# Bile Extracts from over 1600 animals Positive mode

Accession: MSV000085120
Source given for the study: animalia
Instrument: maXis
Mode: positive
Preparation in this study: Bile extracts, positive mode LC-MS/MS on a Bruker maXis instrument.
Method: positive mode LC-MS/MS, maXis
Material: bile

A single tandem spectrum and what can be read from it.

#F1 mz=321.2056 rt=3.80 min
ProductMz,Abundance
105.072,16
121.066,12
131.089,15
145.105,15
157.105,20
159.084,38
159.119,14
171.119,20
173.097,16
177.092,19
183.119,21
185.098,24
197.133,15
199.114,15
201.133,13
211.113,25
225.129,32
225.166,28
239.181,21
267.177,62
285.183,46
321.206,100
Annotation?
Ion formula probably C19H29O4+.
